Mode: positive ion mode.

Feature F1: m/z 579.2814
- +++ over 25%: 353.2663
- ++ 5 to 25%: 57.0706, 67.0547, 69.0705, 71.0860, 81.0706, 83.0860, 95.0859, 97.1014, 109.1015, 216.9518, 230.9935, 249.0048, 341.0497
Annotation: Ion formula probably C25H48NaO11S+. Elutes at 842 s.

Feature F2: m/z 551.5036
- +++ over 25%: 57.0705 [C4H9+], 67.0549 [C5H7+], 69.0705 [C5H9+], 71.0861 [C5H11+], 81.0704 [C6H9+], 83.0863 [C6H11+], 85.1017 [C6H13+], 95.0859 [C7H11+], 109.1016 [C8H13+], 551.4979
- ++ 5 to 25%: 97.1016 [C7H13+], 123.1171 [C9H15+], 239.2366, 303.3201
Annotation: Ion formula probably C35H67O4+. Elutes at 838 s.

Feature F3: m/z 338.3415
- +++ over 25%: 55.0549 [C4H7+], 57.0706 [C4H9+], 69.0705 [C5H9+], 71.0862 [C5H11+], 81.0704 [C6H9+], 83.0861 [C6H11+], 95.0860 [C7H11+], 97.1016 [C7H13+], 100.0761 [C5H10NO+], 109.1015 [C8H13+], 111.1171 [C8H15+], 121.1014 [C9H13+], 135.1170 [C10H15+], 338.3417 [C22H44NO+ precursor]
Annotation: C22H44NO+; most likely C22H43NO as [M+H]+. No structure assigned. Likely class: Fatty Acyls. Elutes at 837 s.

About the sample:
Organism or sample type: Synechococcus sp. PCC 7502
Instrument: Q Exactive HF
Study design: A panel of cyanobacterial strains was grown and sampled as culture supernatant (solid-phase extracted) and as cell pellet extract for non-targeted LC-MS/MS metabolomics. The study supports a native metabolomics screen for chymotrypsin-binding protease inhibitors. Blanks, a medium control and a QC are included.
Extract: methanol-water (4:1)
Material: cell pellet
Method: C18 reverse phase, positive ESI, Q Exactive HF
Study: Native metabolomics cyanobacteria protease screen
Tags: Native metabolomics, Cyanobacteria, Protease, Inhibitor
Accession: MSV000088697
